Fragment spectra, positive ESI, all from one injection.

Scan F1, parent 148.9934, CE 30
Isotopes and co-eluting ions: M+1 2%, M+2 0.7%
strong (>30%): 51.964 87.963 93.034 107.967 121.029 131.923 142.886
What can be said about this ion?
Reads as inorganic or metal-containing ion. RT = 22.7 min

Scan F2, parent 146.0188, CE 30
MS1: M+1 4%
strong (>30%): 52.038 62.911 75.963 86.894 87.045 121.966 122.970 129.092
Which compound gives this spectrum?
Reads as inorganic or metal-containing ion. RT = 22.5 min

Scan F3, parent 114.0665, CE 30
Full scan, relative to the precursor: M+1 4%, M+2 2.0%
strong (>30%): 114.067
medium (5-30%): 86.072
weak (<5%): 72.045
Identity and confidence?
Tentatively Creatinine, CN1CC(=O)NC1=N or a related isomer (C4H7N3O, [M+H]+). RT = 22.4 min.
Annotated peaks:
  72.045 C3H6NO+ loss of CH2N2
  86.072 C3H8N3+ loss of CO
  114.067 precursor
Possible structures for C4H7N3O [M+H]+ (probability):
  Creatinine, CN1CC(=O)NC1=N (34%)
  something else (66%)

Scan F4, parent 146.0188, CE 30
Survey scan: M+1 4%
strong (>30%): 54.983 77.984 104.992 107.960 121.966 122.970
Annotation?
Reads as inorganic or metal-containing ion. RT = 23.0 min

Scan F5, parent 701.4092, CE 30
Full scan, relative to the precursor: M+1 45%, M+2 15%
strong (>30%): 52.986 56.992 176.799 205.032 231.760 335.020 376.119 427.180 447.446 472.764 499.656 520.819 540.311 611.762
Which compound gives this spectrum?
The ion is C42H63KO4P+. This ion alone may not settle the call. RT = 22.4 min

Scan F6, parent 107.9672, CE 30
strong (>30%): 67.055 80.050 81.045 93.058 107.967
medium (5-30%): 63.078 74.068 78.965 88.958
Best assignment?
Unknown. RT = 22.7 min

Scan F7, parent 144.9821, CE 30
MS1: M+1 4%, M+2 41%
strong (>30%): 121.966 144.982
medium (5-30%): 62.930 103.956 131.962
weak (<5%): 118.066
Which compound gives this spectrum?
Reads as inorganic or metal-containing ion. RT = 22.8 min

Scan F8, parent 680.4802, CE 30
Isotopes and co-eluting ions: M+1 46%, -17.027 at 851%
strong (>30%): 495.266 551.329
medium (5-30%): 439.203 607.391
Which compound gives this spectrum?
Tentatively Tris(2,4-di-tert-butylphenyl)phosphate, CC(C)(C)c1ccc(OP(=O)(Oc2ccc(C(C)(C)C)cc2C(C)(C)C)Oc2ccc(C(C)(C)C)cc2C(C)(C)C)c(C(C)(C)C)c1 or a related isomer (C42H63O4P, [M+NH4]+). Likely class: Organic phosphoric acids and derivatives. RT = 22.7 min.
Annotated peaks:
  439.203 C26H32O4P+
  495.266 C30H40O4P+
  551.329 C34H48O4P+
  607.391 C38H56O4P+ loss of C4H11N
Possible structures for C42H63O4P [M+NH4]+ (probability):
  Tris(2,4-di-tert-butylphenyl)phosphate, CC(C)(C)c1ccc(OP(=O)(Oc2ccc(C(C)(C)C)cc2C(C)(C)C)Oc2ccc(C(C)(C)C)cc2C(C)(C)C)c(C(C)(C)C)c1 (32%)
  something else (68%)

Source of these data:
Sample origin: Mus musculus
Instrument: Thermo Q Exactive HF-X Orbitrap
Run details: method: HILIC positive mode; material: Liver; genotype: wild type; extract: acetonitrile/methanol/water 4/4/2; treatment: fed (control)
Dataset: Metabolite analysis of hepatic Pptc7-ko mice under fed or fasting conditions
